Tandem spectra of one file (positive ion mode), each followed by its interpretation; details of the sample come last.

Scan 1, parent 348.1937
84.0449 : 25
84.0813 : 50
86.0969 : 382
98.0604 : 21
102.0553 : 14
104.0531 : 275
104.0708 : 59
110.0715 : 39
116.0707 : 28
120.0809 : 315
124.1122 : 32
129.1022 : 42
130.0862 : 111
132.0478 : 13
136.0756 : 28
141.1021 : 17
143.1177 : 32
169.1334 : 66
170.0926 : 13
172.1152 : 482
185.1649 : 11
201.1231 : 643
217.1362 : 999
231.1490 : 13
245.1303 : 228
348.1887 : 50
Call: By mass alone: 169.1334 C9H17N2O+, 130.0862 C6H12NO2+, 120.0809 C8H10N+, 104.0708 C4H10NO2+, 86.0969 C5H12N+, 84.0813 C5H10N+. Eluted at 3.8 min.

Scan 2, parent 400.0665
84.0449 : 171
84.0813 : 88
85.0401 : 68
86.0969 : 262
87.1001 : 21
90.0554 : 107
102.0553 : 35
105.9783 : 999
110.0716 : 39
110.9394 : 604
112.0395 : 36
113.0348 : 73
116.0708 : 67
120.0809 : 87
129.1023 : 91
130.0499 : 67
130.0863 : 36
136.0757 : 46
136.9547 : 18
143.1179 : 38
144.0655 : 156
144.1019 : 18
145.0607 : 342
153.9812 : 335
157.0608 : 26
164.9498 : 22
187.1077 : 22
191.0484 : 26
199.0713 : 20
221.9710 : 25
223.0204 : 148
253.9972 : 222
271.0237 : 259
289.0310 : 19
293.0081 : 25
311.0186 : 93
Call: C12H22N3O6S3+; most likely C12H21N3O6S3 as [M+H]+. No structure assigned. Eluted at 3.8 min.
Peak formulas, by exact mass: m/z 84.0449 C4H6NO+; m/z 84.0813 C5H10N+; m/z 85.0401 C3H5N2O+; m/z 86.0969 C5H12N+; m/z 90.0554 C3H8NO2+; m/z 105.9783 C2H4NS2+; m/z 113.0348 C4H5N2O2+; m/z 116.0708 C5H10NO2+; m/z 120.0809 C8H10N+; m/z 129.1023 C6H13N2O+; m/z 130.0499 C5H8NO3+; m/z 136.0757 C8H10NO+; m/z 144.0655 C6H10NO3+; m/z 145.0607 C5H9N2O3+; m/z 153.9812 C2H4NO5S+; m/z 223.0204 C6H11N2O3S2+; m/z 253.9972 C7H12NO3S3+; m/z 271.0237 C7H15N2O3S3+; m/z 311.0186 C9H15N2O4S3+

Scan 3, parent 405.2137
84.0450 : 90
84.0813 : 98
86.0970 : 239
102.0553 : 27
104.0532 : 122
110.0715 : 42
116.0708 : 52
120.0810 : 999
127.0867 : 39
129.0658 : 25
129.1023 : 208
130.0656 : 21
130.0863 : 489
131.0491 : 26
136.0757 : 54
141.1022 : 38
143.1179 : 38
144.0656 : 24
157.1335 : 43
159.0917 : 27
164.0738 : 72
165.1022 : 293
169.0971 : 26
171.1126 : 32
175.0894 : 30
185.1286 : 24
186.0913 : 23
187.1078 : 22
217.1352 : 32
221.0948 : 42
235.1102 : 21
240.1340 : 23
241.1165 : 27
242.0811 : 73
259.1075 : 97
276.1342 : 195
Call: By mass alone: 165.1022 C9H13N2O+, 136.0757 C8H10NO+, 130.0863 C6H12NO2+, 129.1023 C6H13N2O+, 120.0810 C8H10N+, 116.0708 C5H10NO2+, 86.0970 C5H12N+, 84.0813 C5H10N+, 84.0450 C4H6NO+. Eluted at 3.6 min.

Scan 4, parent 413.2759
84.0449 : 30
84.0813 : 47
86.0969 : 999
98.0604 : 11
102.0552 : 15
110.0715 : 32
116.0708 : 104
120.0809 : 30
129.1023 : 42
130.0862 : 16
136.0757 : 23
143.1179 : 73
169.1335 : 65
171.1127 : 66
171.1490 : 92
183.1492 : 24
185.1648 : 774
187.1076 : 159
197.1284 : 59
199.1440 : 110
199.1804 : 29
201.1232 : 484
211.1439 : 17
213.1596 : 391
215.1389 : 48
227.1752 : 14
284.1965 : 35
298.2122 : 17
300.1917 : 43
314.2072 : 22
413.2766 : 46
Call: C20H37N4O5+; most likely C20H36N4O5 as [M+H]+. No structure assigned. Eluted at 3.5 min.
Peak formulas, by exact mass: m/z 84.0813 C5H10N+; m/z 86.0969 C5H12N+; m/z 116.0708 C5H10NO2+; m/z 129.1023 C6H13N2O+; m/z 143.1179 C7H15N2O+; m/z 169.1335 C9H17N2O+; m/z 171.1127 C8H15N2O2+; m/z 171.1490 C9H19N2O+; m/z 185.1648 C10H21N2O+; m/z 187.1076 C8H15N2O3+; m/z 197.1284 C10H17N2O2+; m/z 199.1440 C10H19N2O2+; m/z 201.1232 C9H17N2O3+; m/z 213.1596 C11H21N2O2+; m/z 215.1389 C10H19N2O3+; m/z 300.1917 C14H26N3O4+; m/z 413.2766 precursor

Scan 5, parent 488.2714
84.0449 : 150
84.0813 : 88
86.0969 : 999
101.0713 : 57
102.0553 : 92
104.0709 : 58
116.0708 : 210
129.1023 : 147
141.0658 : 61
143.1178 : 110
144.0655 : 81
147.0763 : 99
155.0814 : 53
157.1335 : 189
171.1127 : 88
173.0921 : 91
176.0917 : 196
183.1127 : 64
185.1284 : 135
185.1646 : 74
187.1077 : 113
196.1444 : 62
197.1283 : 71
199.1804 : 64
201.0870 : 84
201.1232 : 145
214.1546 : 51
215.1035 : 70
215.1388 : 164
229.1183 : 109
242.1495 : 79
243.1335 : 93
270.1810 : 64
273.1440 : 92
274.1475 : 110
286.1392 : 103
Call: C21H38N5O8+; most likely C21H37N5O8 as [M+H]+. No structure assigned. This scan alone may not settle the call. Eluted at 3.6 min.
Peak formulas, by exact mass: m/z 84.0449 C4H6NO+; m/z 84.0813 C5H10N+; m/z 86.0969 C5H12N+; m/z 101.0713 C4H9N2O+; m/z 102.0553 C4H8NO2+; m/z 104.0709 C4H10NO2+; m/z 116.0708 C5H10NO2+; m/z 129.1023 C6H13N2O+; m/z 141.0658 C6H9N2O2+; m/z 143.1178 C7H15N2O+; m/z 144.0655 C6H10NO3+; m/z 147.0763 C5H11N2O3+; m/z 155.0814 C7H11N2O2+; m/z 157.1335 C8H17N2O+; m/z 171.1127 C8H15N2O2+; m/z 173.0921 C7H13N2O3+; m/z 176.0917 C7H14NO4+; m/z 183.1127 C9H15N2O2+; m/z 185.1284 C9H17N2O2+; m/z 185.1646 C10H21N2O+; m/z 187.1077 C8H15N2O3+; m/z 196.1444 C10H18N3O+; m/z 197.1283 C10H17N2O2+; m/z 199.1804 C11H23N2O+; m/z 201.0870 C8H13N2O4+; m/z 201.1232 C9H17N2O3+; m/z 214.1546 C10H20N3O2+; m/z 215.1035 C9H15N2O4+; m/z 215.1388 C10H19N2O3+; m/z 229.1183 C10H17N2O4+; m/z 242.1495 C11H20N3O3+; m/z 243.1335 C11H19N2O4+; m/z 270.1810 C13H24N3O3+; m/z 273.1440 C12H21N2O5+; m/z 286.1392 C12H20N3O5+

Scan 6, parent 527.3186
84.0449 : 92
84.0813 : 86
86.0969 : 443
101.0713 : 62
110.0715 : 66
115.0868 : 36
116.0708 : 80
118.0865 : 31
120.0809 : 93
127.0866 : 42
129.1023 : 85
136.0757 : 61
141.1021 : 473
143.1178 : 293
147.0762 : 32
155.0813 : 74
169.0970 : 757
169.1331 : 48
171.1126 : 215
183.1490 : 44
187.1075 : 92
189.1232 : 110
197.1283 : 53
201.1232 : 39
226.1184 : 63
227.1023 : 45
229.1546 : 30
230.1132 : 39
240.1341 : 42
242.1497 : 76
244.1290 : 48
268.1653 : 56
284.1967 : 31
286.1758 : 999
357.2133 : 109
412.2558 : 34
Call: Ion formula probably C24H43N6O7+. Another ion of the same compound would help confirm this. Eluted at 3.8 min.
Peak formulas, by exact mass: m/z 84.0449 C4H6NO+; m/z 84.0813 C5H10N+; m/z 86.0969 C5H12N+; m/z 101.0713 C4H9N2O+; m/z 110.0715 C5H8N3+; m/z 116.0708 C5H10NO2+; m/z 120.0809 C8H10N+; m/z 127.0866 C6H11N2O+; m/z 129.1023 C6H13N2O+; m/z 136.0757 C8H10NO+; m/z 141.1021 C7H13N2O+; m/z 143.1178 C7H15N2O+; m/z 155.0813 C7H11N2O2+; m/z 169.0970 C8H13N2O2+; m/z 169.1331 C9H17N2O+; m/z 171.1126 C8H15N2O2+; m/z 183.1490 C10H19N2O+; m/z 187.1075 C8H15N2O3+; m/z 189.1232 C8H17N2O3+; m/z 197.1283 C10H17N2O2+; m/z 226.1184 C10H16N3O3+; m/z 227.1023 C10H15N2O4+; m/z 240.1341 C11H18N3O3+; m/z 242.1497 C11H20N3O3+; m/z 244.1290 C10H18N3O4+; m/z 268.1653 C13H22N3O3+; m/z 286.1758 C13H24N3O4+; m/z 357.2133 C16H29N4O5+

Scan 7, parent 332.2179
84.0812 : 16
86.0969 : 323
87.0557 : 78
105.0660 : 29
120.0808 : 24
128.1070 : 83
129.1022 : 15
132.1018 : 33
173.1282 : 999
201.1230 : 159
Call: [M+H]+ of C15H29N3O5; a weak lead is Ser-Ile-Leu, CCC(C)C(NC(=O)C(N)CO)C(=O)NC(CC(C)C)C(=O)O or something close to it. Class: Carboxylic acids and derivatives. Eluted at 3.8 min.
Peak formulas, by exact mass: m/z 86.0969 C5H12N+; m/z 87.0557 C3H7N2O+; m/z 128.1070 C7H14NO+; m/z 173.1282 C8H17N2O2+; m/z 201.1230 C9H17N2O3+
Ranked candidates for C15H29N3O5 [M+H]+: Ser-Ile-Ile, CCC(C)C(NC(=O)C(NC(=O)C(N)CO)C(C)CC)C(=O)O, p=0.16; Ser-Ile-Leu, CCC(C)C(NC(=O)C(N)CO)C(=O)NC(CC(C)C)C(=O)O, p=0.10; Ser-Leu-Leu, CC(C)CC(NC(=O)C(CC(C)C)NC(=O)C(N)CO)C(=O)O, p=0.04; Ser-Leu-Ile, CCC(C)C(NC(=O)C(CC(C)C)NC(=O)C(N)CO)C(=O)O, p=0.04; something else, p=0.66

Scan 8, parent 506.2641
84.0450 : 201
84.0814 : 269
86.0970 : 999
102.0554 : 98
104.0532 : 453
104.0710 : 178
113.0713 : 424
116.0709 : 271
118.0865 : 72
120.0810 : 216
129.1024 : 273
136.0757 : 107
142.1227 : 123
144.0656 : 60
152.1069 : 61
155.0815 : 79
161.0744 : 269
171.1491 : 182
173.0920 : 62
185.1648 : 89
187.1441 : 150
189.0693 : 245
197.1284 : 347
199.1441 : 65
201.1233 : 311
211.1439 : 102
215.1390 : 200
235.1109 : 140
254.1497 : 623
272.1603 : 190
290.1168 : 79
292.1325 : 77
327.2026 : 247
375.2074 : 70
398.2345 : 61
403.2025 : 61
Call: By mass alone: 173.0920 C7H13N2O3+, 171.1491 C9H19N2O+, 155.0815 C7H11N2O2+, 152.1069 C9H14NO+, 144.0656 C6H10NO3+, 142.1227 C8H16NO+, 136.0757 C8H10NO+, 129.1024 C6H13N2O+, 120.0810 C8H10N+, 118.0865 C5H12NO2+, 116.0709 C5H10NO2+, 113.0713 C5H9N2O+, 104.0710 C4H10NO2+, 102.0554 C4H8NO2+, 86.0970 C5H12N+, 84.0814 C5H10N+, 84.0450 C4H6NO+. Eluted at 3.7 min.

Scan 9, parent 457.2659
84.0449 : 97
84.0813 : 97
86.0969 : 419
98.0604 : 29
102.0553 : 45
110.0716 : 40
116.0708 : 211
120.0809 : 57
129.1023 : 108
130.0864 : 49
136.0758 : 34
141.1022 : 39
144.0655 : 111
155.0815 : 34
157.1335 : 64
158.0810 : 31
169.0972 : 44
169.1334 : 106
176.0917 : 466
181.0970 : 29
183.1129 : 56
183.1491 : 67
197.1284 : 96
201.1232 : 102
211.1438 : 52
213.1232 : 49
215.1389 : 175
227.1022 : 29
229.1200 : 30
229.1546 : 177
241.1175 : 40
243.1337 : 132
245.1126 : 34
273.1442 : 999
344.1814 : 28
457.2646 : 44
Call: By mass alone: 169.1334 C9H17N2O+, 157.1335 C8H17N2O+, 144.0655 C6H10NO3+, 129.1023 C6H13N2O+, 120.0809 C8H10N+, 116.0708 C5H10NO2+, 86.0969 C5H12N+, 84.0813 C5H10N+, 84.0449 C4H6NO+. Eluted at 3.7 min.

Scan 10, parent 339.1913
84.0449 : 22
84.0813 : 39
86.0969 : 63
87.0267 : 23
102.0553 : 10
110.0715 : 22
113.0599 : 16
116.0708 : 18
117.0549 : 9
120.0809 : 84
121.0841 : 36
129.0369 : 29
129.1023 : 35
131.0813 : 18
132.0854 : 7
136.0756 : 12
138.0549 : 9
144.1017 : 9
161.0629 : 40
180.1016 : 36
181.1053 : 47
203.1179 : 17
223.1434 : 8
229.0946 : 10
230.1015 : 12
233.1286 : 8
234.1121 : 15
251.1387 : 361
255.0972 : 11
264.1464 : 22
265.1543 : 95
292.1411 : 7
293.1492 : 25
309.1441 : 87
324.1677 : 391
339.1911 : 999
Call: Ion formula probably C17H27N2O5+. Eluted at 3.7 min.
Peak formulas, by exact mass: m/z 84.0449 C4H6NO+; m/z 84.0813 C5H10N+; m/z 86.0969 C5H12N+; m/z 113.0599 C6H9O2+; m/z 116.0708 C5H10NO2+; m/z 120.0809 C8H10N+; m/z 129.1023 C6H13N2O+; m/z 131.0813 C5H11N2O2+; m/z 180.1016 C10H14NO2+; m/z 203.1179 C12H15N2O+; m/z 251.1387 C13H19N2O3+; m/z 265.1543 C14H21N2O3+; m/z 293.1492 C15H21N2O4+; m/z 309.1441 C15H21N2O5+; m/z 324.1677 C16H24N2O5+•; m/z 339.1911 precursor

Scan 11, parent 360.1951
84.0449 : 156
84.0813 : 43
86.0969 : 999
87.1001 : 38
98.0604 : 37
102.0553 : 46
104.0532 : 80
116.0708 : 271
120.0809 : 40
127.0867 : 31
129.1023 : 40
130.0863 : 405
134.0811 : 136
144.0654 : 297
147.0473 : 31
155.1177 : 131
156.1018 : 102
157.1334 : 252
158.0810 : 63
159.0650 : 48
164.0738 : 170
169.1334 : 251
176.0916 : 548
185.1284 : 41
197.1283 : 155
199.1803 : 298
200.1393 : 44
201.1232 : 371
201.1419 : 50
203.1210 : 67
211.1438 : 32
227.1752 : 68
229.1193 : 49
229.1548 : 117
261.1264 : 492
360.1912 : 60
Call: Ion formula probably C16H30N3O4S+. The call may need more than this one scan. Eluted at 3.7 min.
Peak formulas, by exact mass: m/z 84.0449 C4H6NO+; m/z 84.0813 C5H10N+; m/z 86.0969 C5H12N+; m/z 102.0553 C4H8NO2+; m/z 104.0532 C4H10NS+; m/z 116.0708 C5H10NO2+; m/z 130.0863 C6H12NO2+; m/z 134.0811 C5H12NO3+; m/z 144.0654 C6H10NO3+; m/z 155.1177 C8H15N2O+; m/z 156.1018 C8H14NO2+; m/z 157.1334 C8H17N2O+; m/z 158.0810 C7H12NO3+; m/z 159.0650 C7H11O4+; m/z 164.0738 C6H14NO2S+; m/z 169.1334 C9H17N2O+; m/z 176.0916 C7H14NO4+; m/z 185.1284 C9H17N2O2+; m/z 197.1283 C10H17N2O2+; m/z 199.1803 C11H23N2O+; m/z 200.1393 C9H18N3O2+; m/z 201.1232 C9H17N2O3+; m/z 201.1419 C10H21N2S+; m/z 203.1210 C9H19N2OS+; m/z 227.1752 C12H23N2O2+; m/z 229.1193 C10H17N2O4+; m/z 229.1548 C11H21N2O3+; m/z 261.1264 C11H21N2O3S+

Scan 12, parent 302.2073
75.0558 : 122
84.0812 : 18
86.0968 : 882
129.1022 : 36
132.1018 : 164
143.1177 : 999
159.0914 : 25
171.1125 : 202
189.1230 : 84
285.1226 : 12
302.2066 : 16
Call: [M+H]+ of C14H27N3O4; a weak lead is Gly-Leu-Ile, CCC(C)C(NC(=O)C(CC(C)C)NC(=O)CN)C(=O)O or something close to it. Eluted at 3.8 min.
Peak formulas, by exact mass: m/z 75.0558 C2H7N2O+; m/z 86.0968 C5H12N+; m/z 132.1018 C6H14NO2+; m/z 143.1177 C7H15N2O+; m/z 171.1125 C8H15N2O2+; m/z 189.1230 C8H17N2O3+; m/z 302.2066 precursor
Ranked candidates for C14H27N3O4 [M+H]+: Gly-Ile-Ile, CCC(C)C(NC(=O)C(NC(=O)CN)C(C)CC)C(=O)O, p=0.17; Gly-Leu-Ile, CCC(C)C(NC(=O)C(CC(C)C)NC(=O)CN)C(=O)O, p=0.05; Gly-Ile-Leu, CCC(C)C(NC(=O)CN)C(=O)NC(CC(C)C)C(=O)O, p=0.04; something else, p=0.74

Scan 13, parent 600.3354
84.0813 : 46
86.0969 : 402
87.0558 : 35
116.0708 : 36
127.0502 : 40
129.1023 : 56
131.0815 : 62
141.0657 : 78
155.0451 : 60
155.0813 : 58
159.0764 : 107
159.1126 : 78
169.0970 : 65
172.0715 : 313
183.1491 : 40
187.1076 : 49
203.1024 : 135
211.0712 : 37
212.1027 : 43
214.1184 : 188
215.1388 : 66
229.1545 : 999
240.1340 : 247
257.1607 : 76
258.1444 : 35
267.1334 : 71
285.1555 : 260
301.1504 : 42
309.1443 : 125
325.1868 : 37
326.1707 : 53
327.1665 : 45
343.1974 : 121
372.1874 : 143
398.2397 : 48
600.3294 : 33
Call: C26H46N7O9+; most likely C26H45N7O9 as [M+H]+. No structure assigned. Eluted at 3.7 min.
Peak formulas, by exact mass: m/z 84.0813 C5H10N+; m/z 86.0969 C5H12N+; m/z 127.0502 C5H7N2O2+; m/z 129.1023 C6H13N2O+; m/z 131.0815 C5H11N2O2+; m/z 141.0657 C6H9N2O2+; m/z 155.0451 C6H7N2O3+; m/z 155.0813 C7H11N2O2+; m/z 159.0764 C6H11N2O3+; m/z 159.1126 C7H15N2O2+; m/z 169.0970 C8H13N2O2+; m/z 172.0715 C6H10N3O3+; m/z 187.1076 C8H15N2O3+; m/z 203.1024 C8H15N2O4+; m/z 212.1027 C9H14N3O3+; m/z 214.1184 C9H16N3O3+; m/z 215.1388 C10H19N2O3+; m/z 229.1545 C11H21N2O3+; m/z 240.1340 C11H18N3O3+; m/z 257.1607 C11H21N4O3+; m/z 267.1334 C13H19N2O4+; m/z 309.1443 C15H21N2O5+; m/z 326.1707 C15H24N3O5+; m/z 327.1665 C14H23N4O5+; m/z 372.1874 C15H26N5O6+; m/z 600.3294 precursor

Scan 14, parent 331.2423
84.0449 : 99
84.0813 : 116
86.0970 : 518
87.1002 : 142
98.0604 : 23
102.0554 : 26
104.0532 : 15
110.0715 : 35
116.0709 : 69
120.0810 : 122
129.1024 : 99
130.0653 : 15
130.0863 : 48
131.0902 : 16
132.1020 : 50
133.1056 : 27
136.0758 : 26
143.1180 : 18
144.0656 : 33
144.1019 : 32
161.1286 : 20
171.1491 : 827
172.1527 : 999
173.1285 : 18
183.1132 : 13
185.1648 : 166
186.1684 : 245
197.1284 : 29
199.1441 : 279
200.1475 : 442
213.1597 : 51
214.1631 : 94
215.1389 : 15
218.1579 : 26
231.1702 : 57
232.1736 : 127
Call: By mass alone: 171.1491 C9H19N2O+, 129.1024 C6H13N2O+, 120.0810 C8H10N+, 116.0709 C5H10NO2+, 86.0970 C5H12N+, 84.0813 C5H10N+, 84.0449 C4H6NO+. Eluted at 3.6 min.

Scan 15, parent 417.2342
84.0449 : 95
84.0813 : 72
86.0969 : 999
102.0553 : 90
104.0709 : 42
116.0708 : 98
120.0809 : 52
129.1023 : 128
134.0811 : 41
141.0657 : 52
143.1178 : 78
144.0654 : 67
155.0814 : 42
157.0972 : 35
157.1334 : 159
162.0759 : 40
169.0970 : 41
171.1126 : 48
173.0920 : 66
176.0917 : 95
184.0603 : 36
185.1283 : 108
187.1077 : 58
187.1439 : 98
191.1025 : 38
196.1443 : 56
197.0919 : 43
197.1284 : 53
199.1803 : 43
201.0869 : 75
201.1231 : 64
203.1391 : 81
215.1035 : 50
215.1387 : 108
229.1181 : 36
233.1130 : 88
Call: C18H33N4O7+; most likely C18H32N4O7 as [M+H]+. No structure assigned. Eluted at 3.5 min.
Peak formulas, by exact mass: m/z 84.0449 C4H6NO+; m/z 84.0813 C5H10N+; m/z 86.0969 C5H12N+; m/z 102.0553 C4H8NO2+; m/z 104.0709 C4H10NO2+; m/z 116.0708 C5H10NO2+; m/z 120.0809 C8H10N+; m/z 129.1023 C6H13N2O+; m/z 134.0811 C5H12NO3+; m/z 141.0657 C6H9N2O2+; m/z 143.1178 C7H15N2O+; m/z 144.0654 C6H10NO3+; m/z 155.0814 C7H11N2O2+; m/z 157.1334 C8H17N2O+; m/z 169.0970 C8H13N2O2+; m/z 171.1126 C8H15N2O2+; m/z 173.0920 C7H13N2O3+; m/z 176.0917 C7H14NO4+; m/z 185.1283 C9H17N2O2+; m/z 187.1077 C8H15N2O3+; m/z 187.1439 C9H19N2O2+; m/z 196.1443 C10H18N3O+; m/z 197.0919 C9H13N2O3+; m/z 197.1284 C10H17N2O2+; m/z 199.1803 C11H23N2O+; m/z 201.0869 C8H13N2O4+; m/z 201.1231 C9H17N2O3+; m/z 203.1391 C9H19N2O3+; m/z 215.1035 C9H15N2O4+; m/z 215.1387 C10H19N2O3+; m/z 233.1130 C9H17N2O5+

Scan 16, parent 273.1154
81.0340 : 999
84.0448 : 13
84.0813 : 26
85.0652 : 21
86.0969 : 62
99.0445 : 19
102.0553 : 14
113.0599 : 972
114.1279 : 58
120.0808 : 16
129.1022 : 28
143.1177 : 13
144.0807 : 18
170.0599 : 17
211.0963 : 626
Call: Tentative formulas, best first: C13H21O4S+ 0.39. By mass alone: 113.0599 C6H9O2+, 81.0340 C5H5O+. Eluted at 3.7 min.

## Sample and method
Source given for the study: environmental samples
Instrument: Q Exactive
Study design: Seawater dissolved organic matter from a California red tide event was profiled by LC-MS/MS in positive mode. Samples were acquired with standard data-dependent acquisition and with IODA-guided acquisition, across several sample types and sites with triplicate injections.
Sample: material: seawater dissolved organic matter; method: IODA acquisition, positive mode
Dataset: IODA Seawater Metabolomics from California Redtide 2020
